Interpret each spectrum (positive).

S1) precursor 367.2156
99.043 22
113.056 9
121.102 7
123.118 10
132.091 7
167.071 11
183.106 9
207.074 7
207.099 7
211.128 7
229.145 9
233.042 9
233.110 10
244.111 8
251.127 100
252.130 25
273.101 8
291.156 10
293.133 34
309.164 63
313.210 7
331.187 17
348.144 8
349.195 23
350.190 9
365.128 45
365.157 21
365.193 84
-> Fragments with one fitting formula: 121.102 C9H13+. Eluted at 3.3 min.

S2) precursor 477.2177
133.085 8
149.101 8
151.036 18
161.054 9 C5H9N2O4+
169.064 8 C12H9O+
184.087 9
194.072 11
199.076 16
211.071 16 C9H11N2O4+
211.132 7
223.099 7
224.068 8 C14H10NO2+
233.071 16
233.088 21
237.087 43 C11H13N2O4+
237.129 7 C14H18FO2+
238.093 16
251.098 13 C16H12FN2+
253.139 11 C18H18F+
261.100 10 C17H13N2O+
265.119 7 C13H17N2O4+
267.149 17
279.135 71 C14H19N2O4+ (C14H11F lost)
280.139 14
297.142 100
298.146 23
315.157 24 C19H23O4+ (C9H7FN2 lost)
374.197 7
-> Best ion formula, uncertain: C28H30FN2O4+. (p = 0.58). Eluted at 3.3 min.
Possible structures for C28H29FN2O4 [M+H]+ (probability): COC(=O)C(O)c1ccccc1CCC1(O)CCC2=Cc3c(cnn3-c3ccc(F)cc3)CC21C: 10%; CCOC(=O)Oc1ccccc1CCC1(O)CCC2=Cc3c(cnn3-c3ccc(F)cc3)CC21C: 5%; CCCc1cc2cc(COc3ccccc3CC(=O)OCC)cc(-c3ccnc(CN)c3F)c2o1: 5%; CC(O)(C(=O)O)c1ccccc1CCC1(O)CCC2=Cc3c(cnn3-c3ccc(F)cc3)CC21C: 4%; not listed: 76%

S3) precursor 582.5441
282.279 3
283.260 8
326.305 100 C20H40NO2+
327.272 3
327.309 24
328.311 3
344.313 12 C20H42NO3+
411.359 5
564.534 4
582.547 19 C36H72NO4+ precursor
-> The ion is C36H72NO4+. A better scan would help confirm this. (p = 0.93). Eluted at 9.6 min.

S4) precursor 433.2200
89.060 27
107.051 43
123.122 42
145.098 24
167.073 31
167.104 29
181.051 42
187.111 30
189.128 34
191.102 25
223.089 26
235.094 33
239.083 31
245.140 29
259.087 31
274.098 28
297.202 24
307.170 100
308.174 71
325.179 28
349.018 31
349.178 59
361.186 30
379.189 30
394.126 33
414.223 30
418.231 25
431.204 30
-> Precursor loses 3 H2O to 379.189. Fragments with one fitting formula: 89.060 C4H9O2+. Often a marker: 89.060 (polyethylene glycol unit); isomers are possible. Eluted at 3.6 min.

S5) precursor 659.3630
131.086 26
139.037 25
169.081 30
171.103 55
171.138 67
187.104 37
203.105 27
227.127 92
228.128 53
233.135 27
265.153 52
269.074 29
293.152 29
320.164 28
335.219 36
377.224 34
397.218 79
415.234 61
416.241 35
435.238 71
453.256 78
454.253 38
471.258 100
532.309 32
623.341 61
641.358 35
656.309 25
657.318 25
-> Precursor loses 2 H2O to 623.341. Fragments with one fitting formula: 131.086 C10H11+. Eluted at 5.1 min.

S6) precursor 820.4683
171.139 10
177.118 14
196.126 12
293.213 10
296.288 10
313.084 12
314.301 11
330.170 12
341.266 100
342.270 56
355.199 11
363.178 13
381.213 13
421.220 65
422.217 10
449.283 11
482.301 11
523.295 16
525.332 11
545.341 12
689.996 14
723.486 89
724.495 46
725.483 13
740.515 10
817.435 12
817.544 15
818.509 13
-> Precursor loses SO3 to 740.515. Fragments with one fitting formula: 171.139 C10H19O2+. Eluted at 5.9 min.

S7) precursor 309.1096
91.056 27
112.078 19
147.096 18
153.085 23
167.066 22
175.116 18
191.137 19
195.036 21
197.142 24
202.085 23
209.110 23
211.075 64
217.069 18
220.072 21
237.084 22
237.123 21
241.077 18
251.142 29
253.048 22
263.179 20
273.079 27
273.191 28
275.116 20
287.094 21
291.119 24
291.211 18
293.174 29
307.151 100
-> Best ion formula, uncertain: C17H18NaO4+. Some main peaks are unassigned, so the spectrum may be mixed. Eluted at 3.1 min.

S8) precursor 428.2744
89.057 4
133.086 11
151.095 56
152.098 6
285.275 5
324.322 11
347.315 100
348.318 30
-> Tentatively 2-[2-(2-tetradecoxyethoxy)ethoxy]ethyl hydrogen sulfate, CCCCCCCCCCCCCCOCCOCCOCCOS(=O)(=O)O or a related isomer (C20H42O7S, [M+H]+). Class: Organic sulfuric acids and derivatives. What was isolated is the M+1 isotope of that ion. (p = 0.56). Eluted at 6.8 min.

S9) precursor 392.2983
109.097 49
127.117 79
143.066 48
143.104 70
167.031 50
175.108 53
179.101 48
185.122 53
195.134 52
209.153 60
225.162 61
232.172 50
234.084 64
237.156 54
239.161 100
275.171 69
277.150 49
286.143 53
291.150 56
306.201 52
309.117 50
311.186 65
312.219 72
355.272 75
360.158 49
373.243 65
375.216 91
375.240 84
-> Best ion formula, uncertain: C20H42NO6+. A better scan would help confirm this. Some main peaks are unassigned, so the spectrum may be mixed. Eluted at 4.2 min.

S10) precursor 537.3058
255.230 10 C16H31O2+
457.348 100 C24H50NaO6+ (SO3 lost)
458.354 24
459.354 4
-> Tentatively CCCCCCCCCCCCCCOCCOCCOCCOCCOCCOS(=O)(=O)O or a related isomer (C24H50O9S, [M+Na]+). Class: Organic sulfuric acids and derivatives. (p = 0.69). Eluted at 6.9 min.
Possible structures for C24H50O9S [M+Na]+ (probability): CCCCCCCCCCCCCCOCCOCCOCCOCCOCCOS(=O)(=O)O: 69%; not listed: 31%

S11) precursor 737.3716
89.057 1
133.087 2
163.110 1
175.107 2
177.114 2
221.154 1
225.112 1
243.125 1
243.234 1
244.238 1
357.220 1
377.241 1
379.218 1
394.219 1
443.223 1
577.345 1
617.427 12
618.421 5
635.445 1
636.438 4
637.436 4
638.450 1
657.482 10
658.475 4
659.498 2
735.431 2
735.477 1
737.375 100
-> Unknown. Eluted at 5.9 min.

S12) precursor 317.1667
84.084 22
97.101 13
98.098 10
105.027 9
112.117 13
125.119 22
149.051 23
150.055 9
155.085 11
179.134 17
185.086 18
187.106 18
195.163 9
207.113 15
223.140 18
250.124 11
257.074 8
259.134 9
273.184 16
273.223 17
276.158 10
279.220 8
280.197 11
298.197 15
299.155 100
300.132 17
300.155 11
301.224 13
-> Precursor loses H2O to 299.155. Fragments with one fitting formula: 155.085 C12H11+, 97.101 C7H13+. Eluted at 4.8 min.

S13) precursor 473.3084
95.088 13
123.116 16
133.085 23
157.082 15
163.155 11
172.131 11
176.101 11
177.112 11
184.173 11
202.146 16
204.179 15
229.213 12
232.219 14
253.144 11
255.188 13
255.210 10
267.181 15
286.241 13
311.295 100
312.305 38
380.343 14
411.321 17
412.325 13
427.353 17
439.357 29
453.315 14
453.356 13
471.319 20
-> Fragments with one fitting formula: 163.155 C6H19N4O+. Eluted at 8.0 min.

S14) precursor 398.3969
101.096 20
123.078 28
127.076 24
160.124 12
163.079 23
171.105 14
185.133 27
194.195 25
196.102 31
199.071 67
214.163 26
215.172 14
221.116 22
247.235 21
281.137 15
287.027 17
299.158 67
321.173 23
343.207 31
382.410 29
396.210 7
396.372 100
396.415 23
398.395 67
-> Best ion formula, uncertain: C25H52NO2+. A better scan would help confirm this. Some main peaks are unassigned, so the spectrum may be mixed. Eluted at 9.3 min.

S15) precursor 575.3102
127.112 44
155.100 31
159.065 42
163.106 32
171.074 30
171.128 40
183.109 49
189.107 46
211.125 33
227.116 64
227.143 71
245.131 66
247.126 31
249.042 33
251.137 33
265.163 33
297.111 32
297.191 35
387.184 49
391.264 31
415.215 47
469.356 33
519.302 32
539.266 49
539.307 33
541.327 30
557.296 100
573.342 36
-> Best ion formula, uncertain: C28H47O12+. A better scan would help confirm this. Eluted at 4.9 min.

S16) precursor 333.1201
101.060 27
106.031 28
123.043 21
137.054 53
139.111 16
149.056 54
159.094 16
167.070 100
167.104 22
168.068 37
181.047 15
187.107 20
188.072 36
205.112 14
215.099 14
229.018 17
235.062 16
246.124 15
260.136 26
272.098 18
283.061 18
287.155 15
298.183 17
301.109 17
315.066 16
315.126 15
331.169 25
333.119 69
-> Candidate ion formulas, none certain: C13H22N2O6P+ (74% of fragment height). Eluted at 2.2 min.

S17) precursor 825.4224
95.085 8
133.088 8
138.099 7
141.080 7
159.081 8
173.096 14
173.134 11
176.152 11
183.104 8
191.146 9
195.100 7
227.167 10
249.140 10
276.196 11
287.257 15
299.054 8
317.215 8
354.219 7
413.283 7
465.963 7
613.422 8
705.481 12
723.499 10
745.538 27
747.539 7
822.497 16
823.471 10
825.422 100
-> Fragments with one fitting formula: 95.085 C7H11+. Eluted at 5.9 min.

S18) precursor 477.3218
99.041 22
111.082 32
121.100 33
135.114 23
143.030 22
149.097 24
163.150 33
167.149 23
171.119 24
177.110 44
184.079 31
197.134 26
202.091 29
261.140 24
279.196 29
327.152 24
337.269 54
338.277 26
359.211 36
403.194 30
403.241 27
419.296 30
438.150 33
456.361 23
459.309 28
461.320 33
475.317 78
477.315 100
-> Precursor loses H2O to 459.309. Fragments with one fitting formula: 149.097 C10H13O+. Eluted at 5.6 min.

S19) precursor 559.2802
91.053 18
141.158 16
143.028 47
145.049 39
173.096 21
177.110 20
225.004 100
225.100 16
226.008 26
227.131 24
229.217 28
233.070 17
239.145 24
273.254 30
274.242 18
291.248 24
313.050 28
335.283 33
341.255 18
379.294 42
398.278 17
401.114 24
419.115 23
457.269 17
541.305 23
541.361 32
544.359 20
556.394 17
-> Best ion formula, uncertain: C24H47O12S+. A better scan would help confirm this. Some main peaks are unassigned, so the spectrum may be mixed. Eluted at 5.2 min.

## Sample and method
Sample origin: Homo sapiens
MS platform: maXis
Preparation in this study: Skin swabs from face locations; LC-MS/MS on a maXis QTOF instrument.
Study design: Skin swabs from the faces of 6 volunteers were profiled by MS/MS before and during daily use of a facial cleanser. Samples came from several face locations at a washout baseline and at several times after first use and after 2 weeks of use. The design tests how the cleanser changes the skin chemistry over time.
Sample: material: facial skin swab; treatment: Colgate facial cleanser; time: day 1, 0 hours after first use
Study: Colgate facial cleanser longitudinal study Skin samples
